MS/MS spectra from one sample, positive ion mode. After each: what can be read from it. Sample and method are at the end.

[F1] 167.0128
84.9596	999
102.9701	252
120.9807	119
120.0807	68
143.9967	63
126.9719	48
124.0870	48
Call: Likely inorganic or metal-containing ion. Retention 4.9 min.

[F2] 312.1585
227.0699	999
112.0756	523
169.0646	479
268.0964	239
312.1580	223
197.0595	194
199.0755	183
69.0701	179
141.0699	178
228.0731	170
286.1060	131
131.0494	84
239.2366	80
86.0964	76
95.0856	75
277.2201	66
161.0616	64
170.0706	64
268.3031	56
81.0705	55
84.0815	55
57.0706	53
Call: Peaks explained: 268.0964 C16H14NO3+, 227.0699 C14H11O3+, 199.0755 C13H11O2+, 197.0595 C13H9O2+, 169.0646 C12H9O+, 112.0756 C6H10NO+. [M+H]+ of C19H21NO3, probably Piperettine, O=C(C=CC=CC=Cc1ccc2c(c1)OCO2)N1CCCCC1. Class: Benzodioxoles. Retention 4.9 min.
Ranked candidates for C19H21NO3 [M+H]+: Piperettine, O=C(C=CC=CC=Cc1ccc2c(c1)OCO2)N1CCCCC1 0.70; something else 0.30

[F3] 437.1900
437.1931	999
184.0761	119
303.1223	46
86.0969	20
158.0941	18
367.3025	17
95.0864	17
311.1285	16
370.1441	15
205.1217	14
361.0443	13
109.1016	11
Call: Low-mass fragments fit 109.1016 C8H13+, 95.0864 C7H11+, 86.0969 C5H12N+. No confident formula. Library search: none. Retention 5.0 min.

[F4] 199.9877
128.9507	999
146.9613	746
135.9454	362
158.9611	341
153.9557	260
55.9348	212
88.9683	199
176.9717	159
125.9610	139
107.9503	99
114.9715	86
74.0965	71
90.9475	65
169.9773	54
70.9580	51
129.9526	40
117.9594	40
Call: Likely inorganic or metal-containing ion. Retention 5.0 min.

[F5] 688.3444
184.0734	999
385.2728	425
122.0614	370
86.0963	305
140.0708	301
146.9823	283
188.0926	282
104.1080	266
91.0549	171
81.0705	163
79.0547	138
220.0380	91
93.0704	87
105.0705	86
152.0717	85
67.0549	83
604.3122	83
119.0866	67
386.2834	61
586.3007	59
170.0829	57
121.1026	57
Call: Tentatively CCC=CCC=CCC=CCC=CCC=CCC=CCCC(=O)OC(CO)COP(=O)(O)OCCNCC1(O)OCC(O)C(O)C1O or a related isomer (C33H54NO12P, [M+H]+). This scan alone may not settle the call. Retention 5.0 min.
Ranked candidates for C33H54NO12P [M+H]+: CCC=CCC=CCC=CCC=CCC=CCC=CCCC(=O)OCC(O)COP(=O)(O)OCCNCC1(O)OCC(O)C(O)C1O 0.26; CCC=CCC=CCC=CCC=CCC=CCC=CCCC(=O)OC(CO)COP(=O)(O)OCCNCC1(O)OCC(O)C(O)C1O 0.21; something else 0.53

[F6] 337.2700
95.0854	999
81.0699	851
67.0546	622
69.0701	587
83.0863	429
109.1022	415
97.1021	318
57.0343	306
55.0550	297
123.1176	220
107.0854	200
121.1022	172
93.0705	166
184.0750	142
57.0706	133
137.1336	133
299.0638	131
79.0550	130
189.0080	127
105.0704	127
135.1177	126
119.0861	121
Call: Low-mass fragments fit 95.0854 C7H11+, 83.0863 C6H11+, 81.0699 C6H9+, 69.0701 C5H9+, 67.0546 C5H7+. No confident formula. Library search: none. Retention 5.0 min.

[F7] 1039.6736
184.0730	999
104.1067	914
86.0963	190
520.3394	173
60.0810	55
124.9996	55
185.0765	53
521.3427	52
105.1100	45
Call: Fragments: 184.0730 C5H15NO4P+, 104.1067 C5H14NO+, 86.0963 C5H12N+. Tentative composition C52H101N2O14P2+. Class: Glycerophospholipids. Retention 5.0 min.

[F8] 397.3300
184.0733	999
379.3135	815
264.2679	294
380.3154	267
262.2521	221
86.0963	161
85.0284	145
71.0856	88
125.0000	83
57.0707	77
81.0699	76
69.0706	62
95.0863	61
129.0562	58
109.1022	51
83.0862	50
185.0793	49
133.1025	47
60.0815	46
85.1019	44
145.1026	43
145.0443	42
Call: Low-mass fragments fit 86.0963 C5H12N+, 85.0284 C4H5O2+, 81.0699 C6H9+, 71.0856 C5H11+, 57.0707 C4H9+. No confident formula. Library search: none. Retention 5.0 min.

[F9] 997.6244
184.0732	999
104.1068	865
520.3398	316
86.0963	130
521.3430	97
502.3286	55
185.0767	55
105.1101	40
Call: Low-mass fragments fit 104.1068 C5H14NO+, 86.0963 C5H12N+. Possible markers: 104.1068 (choline). No confident formula. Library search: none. Retention 5.0 min.

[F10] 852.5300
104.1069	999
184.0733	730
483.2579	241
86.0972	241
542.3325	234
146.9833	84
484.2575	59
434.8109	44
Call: Tentative composition C44H80NNaO11P+. This scan alone may not settle the call. Retention 5.0 min.

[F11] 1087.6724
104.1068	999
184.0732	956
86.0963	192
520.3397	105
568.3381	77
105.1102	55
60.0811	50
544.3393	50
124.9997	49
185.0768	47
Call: Main product ions: 184.0732 C5H15NO4P+, 104.1068 C5H14NO+, 86.0963 C5H12N+, 60.0811 C3H10N+. Tentative composition C56H101N2O14P2+. Retention 5.0 min.

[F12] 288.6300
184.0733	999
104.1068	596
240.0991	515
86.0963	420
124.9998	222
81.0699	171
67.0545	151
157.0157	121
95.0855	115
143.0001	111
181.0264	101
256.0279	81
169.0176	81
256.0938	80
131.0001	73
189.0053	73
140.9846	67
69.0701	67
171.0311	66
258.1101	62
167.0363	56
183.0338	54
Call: Low-mass fragments fit 86.0963 C5H12N+, 81.0699 C6H9+, 69.0701 C5H9+, 67.0545 C5H7+. No confident formula. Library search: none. Retention 5.0 min.

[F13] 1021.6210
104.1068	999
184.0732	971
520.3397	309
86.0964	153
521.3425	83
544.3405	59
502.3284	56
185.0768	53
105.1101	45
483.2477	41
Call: Low-mass fragments fit 104.1068 C5H14NO+, 86.0964 C5H12N+. Possible markers: 104.1068 (choline). No confident formula. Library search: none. Retention 5.0 min.

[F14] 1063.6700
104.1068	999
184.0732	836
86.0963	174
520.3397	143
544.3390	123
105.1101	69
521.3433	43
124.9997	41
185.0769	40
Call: Low-mass fragments fit 104.1068 C5H14NO+, 86.0963 C5H12N+. Possible markers: 104.1068 (choline). No confident formula. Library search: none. Retention 5.0 min.

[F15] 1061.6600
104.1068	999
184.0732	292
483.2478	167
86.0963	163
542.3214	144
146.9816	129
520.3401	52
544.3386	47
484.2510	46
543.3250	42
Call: Fragment formulas: 146.9816 C2H5NaO4P+, 104.1068 C5H14NO+, 86.0963 C5H12N+. Tentative composition C52H100N2NaO14P2+. Retention 5.0 min.

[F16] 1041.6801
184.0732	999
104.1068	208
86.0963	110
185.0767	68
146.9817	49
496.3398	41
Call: Tentative composition C52H101N2O14P2+. What was isolated is the M+2 isotope of that ion. Retention 5.1 min.

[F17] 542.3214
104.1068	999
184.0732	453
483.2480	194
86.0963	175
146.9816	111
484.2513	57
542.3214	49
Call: Losses from the precursor: C3H9N to 483.2480. Assigned ions: 483.2480 C25H40O7P+, 184.0732 C5H15NO4P+, 104.1068 C5H14NO+. Probably LPC 20:5, C28H48NO7P, as [M+H]+. Retention 5.1 min.

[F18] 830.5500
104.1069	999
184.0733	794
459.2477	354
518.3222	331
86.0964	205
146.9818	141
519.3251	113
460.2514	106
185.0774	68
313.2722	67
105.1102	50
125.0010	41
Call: Fragment formulas: 313.2722 C19H37O3+, 146.9818 C2H5NaO4P+, 104.1069 C5H14NO+, 86.0964 C5H12N+. Tentatively CCCCCCCCCCCCCCCC(=O)OCC(COP(=O)([O-])OCC[N+](C)(C)C)OC(=O)CCCCCCCC1OOC(CCCCCCCC)O1 or a related isomer (C42H82NO11P, [M+Na]+). Retention 5.1 min.
Ranked candidates for C42H82NO11P [M+Na]+: CCCCCCCCCCCCCCCC(=O)OCC(COP(=O)([O-])OCC[N+](C)(C)C)OC(=O)CCCCCCCC1OOC(CCCCCCCC)O1 0.38; something else 0.62

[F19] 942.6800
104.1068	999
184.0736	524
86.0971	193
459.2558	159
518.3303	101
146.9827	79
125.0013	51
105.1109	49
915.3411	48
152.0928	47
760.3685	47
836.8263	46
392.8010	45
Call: Low-mass fragments fit 104.1068 C5H14NO+, 86.0971 C5H12N+. Possible markers: 104.1068 (choline). No confident formula. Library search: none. Retention 5.1 min.

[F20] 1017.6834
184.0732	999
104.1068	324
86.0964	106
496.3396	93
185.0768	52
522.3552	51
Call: Low-mass fragments fit 104.1068 C5H14NO+, 86.0964 C5H12N+. Possible markers: 104.1068 (choline). No confident formula. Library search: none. Retention 5.1 min.

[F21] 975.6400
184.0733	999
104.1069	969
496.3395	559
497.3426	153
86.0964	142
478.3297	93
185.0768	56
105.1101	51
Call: Low-mass fragments fit 104.1069 C5H14NO+, 86.0964 C5H12N+. Possible markers: 104.1069 (choline). No confident formula. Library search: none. Retention 5.1 min.

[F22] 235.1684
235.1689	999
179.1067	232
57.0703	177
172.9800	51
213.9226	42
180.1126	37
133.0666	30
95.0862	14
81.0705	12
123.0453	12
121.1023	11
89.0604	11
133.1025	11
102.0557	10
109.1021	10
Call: Losses from the precursor: C4H8 to 179.1067. Assigned ions: 179.1067 C11H15O2+, 95.0862 C7H11+, 81.0705 C6H9+, 57.0703 C4H9+. [M+H]+ of C15H22O2, probably 3,5-Ditert-butyl-4-hydroxybenzaldehyde, CC(C)(C)c1cc(C=O)cc(C(C)(C)C)c1O. Retention 5.2 min.
Ranked candidates for C15H22O2 [M+H]+: 3,5-Ditert-butyl-4-hydroxybenzaldehyde, CC(C)(C)c1cc(C=O)cc(C(C)(C)C)c1O 0.83; 3,5-Di-tert-butylsalicylaldehyde, CC(C)(C)c1cc(C=O)c(O)c(C(C)(C)C)c1 0.06; something else 0.11

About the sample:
Species: Homo sapiens
Instrument: Q Exactive
Preparation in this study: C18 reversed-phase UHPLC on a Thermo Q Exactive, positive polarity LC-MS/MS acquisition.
Method: C18 RP-UHPLC, positive mode, Q Exactive
Material: blood plasma
Study: ONR HumanStudy
Tags: Sleep
